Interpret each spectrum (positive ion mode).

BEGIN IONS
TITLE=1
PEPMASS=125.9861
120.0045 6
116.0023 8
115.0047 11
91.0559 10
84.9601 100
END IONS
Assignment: Reads as inorganic or metal-containing ion. A better scan would help confirm this. Estimated probability 0.77. Elutes at 103 s.

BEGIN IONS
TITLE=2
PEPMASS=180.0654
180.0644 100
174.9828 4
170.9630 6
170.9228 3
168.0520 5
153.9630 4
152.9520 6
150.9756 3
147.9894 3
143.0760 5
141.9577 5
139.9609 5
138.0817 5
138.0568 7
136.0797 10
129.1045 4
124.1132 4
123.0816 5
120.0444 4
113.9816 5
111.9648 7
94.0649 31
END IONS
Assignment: [M+H]+ of C9H9NO3; best candidate, uncertain: 4-Acetamidobenzoic acid, CC(=O)Nc1ccc(C(=O)O)cc1. Elutes at 65 s.

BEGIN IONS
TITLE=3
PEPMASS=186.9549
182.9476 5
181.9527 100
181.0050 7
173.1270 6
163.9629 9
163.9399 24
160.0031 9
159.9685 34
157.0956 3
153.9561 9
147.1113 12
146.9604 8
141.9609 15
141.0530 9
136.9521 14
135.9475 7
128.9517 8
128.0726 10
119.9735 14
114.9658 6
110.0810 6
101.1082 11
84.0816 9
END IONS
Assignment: Reads as inorganic or metal-containing ion. Estimated probability 0.65. Elutes at 32 s.

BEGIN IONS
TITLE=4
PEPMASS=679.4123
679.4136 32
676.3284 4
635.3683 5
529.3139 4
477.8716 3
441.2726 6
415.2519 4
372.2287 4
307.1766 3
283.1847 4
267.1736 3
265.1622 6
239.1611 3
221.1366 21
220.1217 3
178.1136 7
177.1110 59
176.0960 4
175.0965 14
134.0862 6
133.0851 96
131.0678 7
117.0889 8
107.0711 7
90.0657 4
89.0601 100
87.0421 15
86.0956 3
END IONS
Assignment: [M+H]+ of C30H62O16; best candidate, uncertain: HO-PEG15-OH, OCCOCCOCCOCCOCCOCCOCCOCCOCCOCCOCCOCCOCCOCCOCCO. A better scan would help confirm this. Estimated probability 0.69. Elutes at 142 s.
Candidates for C30H62O16 [M+H]+, with the chance of each: HO-PEG15-OH, OCCOCCOCCOCCOCCOCCOCCOCCOCCOCCOCCOCCOCCOCCOCCO 0.69; other 0.31
Peak formulas, by exact mass: 89.0601: C4H9O2+; 133.0851: C6H13O3+; 175.0965: C8H15O4+; 177.1110: C8H17O4+; 415.2519: C18H39O10+; 679.4136: precursor

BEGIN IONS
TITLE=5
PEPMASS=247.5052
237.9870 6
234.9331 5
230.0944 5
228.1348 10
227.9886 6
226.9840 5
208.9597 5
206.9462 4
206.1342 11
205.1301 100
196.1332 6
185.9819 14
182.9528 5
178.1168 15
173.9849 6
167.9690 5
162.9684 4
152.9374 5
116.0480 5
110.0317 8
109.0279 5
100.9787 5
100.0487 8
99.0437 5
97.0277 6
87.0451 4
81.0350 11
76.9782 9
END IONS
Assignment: No formula scored well. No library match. Elutes at 89 s.

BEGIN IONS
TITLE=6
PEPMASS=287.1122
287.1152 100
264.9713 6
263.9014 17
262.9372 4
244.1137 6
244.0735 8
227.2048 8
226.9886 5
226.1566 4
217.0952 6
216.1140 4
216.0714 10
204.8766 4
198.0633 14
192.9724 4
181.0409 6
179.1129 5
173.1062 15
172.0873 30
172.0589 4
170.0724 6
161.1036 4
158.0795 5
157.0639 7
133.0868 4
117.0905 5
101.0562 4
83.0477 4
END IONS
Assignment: Small ions: 173.1062 C11H13N2+, 117.0905 C6H13O2+. No formula scored well. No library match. Elutes at 69 s.

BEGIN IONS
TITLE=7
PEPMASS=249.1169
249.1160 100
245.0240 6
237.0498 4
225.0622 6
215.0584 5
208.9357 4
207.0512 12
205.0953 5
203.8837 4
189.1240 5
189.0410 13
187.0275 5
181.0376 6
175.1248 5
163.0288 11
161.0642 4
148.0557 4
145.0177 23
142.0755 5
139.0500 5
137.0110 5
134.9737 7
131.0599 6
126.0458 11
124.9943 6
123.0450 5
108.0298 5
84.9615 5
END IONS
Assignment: Small ions: 131.0599 C8H7N2+. No formula scored well. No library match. Elutes at 48 s.

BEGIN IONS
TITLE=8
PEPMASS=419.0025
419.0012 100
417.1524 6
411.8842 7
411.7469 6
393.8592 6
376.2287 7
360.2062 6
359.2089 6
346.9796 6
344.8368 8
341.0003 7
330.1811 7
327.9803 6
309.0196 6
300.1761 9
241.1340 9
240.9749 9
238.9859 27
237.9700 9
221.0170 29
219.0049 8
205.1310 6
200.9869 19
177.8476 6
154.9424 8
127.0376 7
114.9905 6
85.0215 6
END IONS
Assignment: Tentative composition C12H19Cl3NaO8+. Elutes at 88 s.

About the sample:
Source: Homo sapiens
Acquired on: maXis
Run details: material: feces (swab extract); extract: 90% ethanol-water
Title: AMG Veg 500 09222016
Tags: fecal, American Gut, plant eaters
